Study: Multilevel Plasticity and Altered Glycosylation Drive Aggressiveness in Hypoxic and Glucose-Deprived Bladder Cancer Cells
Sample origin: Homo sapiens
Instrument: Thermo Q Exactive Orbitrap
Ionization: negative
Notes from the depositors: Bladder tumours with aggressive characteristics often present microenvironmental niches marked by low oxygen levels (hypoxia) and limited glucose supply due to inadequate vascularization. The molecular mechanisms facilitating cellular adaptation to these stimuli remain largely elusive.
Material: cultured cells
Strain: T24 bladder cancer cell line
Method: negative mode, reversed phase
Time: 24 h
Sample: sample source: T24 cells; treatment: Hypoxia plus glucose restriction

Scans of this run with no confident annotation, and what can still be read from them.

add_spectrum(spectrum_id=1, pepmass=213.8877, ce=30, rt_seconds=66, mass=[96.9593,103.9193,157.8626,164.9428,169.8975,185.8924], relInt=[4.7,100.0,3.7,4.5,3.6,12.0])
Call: Reads as inorganic or metal-containing ion. Estimated probability 0.65.

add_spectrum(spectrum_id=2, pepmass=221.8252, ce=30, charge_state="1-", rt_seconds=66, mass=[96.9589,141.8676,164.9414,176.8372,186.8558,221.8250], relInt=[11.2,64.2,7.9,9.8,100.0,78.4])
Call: Reads as inorganic or metal-containing ion. Estimated probability 0.80.

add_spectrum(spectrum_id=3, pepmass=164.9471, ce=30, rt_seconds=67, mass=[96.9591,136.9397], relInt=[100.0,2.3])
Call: Reads as inorganic or metal-containing ion. A better scan would help confirm this. Estimated probability 0.78.

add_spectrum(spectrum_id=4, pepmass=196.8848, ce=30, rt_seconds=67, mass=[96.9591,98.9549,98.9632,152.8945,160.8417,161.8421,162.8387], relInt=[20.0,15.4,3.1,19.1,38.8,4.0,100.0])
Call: Reads as inorganic or metal-containing ion. Estimated probability 0.80. The spectrum may be mixed.

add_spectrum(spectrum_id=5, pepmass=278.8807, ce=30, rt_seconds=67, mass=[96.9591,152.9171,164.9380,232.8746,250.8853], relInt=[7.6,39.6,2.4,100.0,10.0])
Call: Reads as inorganic or metal-containing ion. Estimated probability 0.80.

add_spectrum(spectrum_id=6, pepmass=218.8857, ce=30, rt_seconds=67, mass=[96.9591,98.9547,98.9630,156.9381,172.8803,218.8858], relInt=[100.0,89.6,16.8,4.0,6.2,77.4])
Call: Reads as inorganic or metal-containing ion. Estimated probability 0.80. The spectrum may be mixed.

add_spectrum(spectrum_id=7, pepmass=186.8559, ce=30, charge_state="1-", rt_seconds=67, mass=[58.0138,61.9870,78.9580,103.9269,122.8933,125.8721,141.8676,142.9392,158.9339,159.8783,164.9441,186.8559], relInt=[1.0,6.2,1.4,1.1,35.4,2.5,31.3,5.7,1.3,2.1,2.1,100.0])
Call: Reads as inorganic or metal-containing ion. Estimated probability 0.80.

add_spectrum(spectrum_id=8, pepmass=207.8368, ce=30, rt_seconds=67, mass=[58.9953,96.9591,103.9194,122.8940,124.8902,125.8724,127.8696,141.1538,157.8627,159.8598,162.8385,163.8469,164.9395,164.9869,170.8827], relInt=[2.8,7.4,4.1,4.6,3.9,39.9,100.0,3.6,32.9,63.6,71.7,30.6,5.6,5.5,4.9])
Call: Reads as inorganic or metal-containing ion. Estimated probability 0.80.

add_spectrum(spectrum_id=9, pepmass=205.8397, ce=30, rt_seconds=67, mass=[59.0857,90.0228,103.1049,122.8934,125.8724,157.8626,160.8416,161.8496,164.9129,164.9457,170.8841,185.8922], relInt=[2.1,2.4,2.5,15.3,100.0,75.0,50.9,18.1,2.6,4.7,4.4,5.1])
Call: Reads as inorganic or metal-containing ion. Estimated probability 0.80.

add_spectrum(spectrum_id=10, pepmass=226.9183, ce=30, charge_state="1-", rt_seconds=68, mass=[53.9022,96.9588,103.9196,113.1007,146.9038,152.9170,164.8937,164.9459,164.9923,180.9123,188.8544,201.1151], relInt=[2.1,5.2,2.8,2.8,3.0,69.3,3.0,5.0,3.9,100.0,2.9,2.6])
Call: Reads as inorganic or metal-containing ion. Estimated probability 0.80.

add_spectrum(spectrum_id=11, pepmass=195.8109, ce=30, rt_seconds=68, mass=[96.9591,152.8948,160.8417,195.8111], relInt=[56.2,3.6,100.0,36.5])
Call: Reads as inorganic or metal-containing ion. A better scan would help confirm this. Estimated probability 0.78.

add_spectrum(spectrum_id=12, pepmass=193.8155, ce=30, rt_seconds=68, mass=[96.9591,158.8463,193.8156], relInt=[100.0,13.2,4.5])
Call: Reads as inorganic or metal-containing ion. A better scan would help confirm this. Estimated probability 0.78.

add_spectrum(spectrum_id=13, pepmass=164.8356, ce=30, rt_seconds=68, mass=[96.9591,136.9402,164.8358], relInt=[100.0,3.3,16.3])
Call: Reads as inorganic or metal-containing ion. A better scan would help confirm this. Estimated probability 0.78. The spectrum may be mixed.

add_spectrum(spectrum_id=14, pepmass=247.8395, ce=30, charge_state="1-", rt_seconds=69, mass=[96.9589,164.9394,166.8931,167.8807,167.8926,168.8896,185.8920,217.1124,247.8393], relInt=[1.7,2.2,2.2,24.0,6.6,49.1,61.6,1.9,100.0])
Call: Reads as inorganic or metal-containing ion. Estimated probability 0.80.

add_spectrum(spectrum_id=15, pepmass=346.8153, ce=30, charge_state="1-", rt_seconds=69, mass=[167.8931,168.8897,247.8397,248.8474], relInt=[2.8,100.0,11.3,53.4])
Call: Reads as inorganic or metal-containing ion. Estimated probability 0.80.
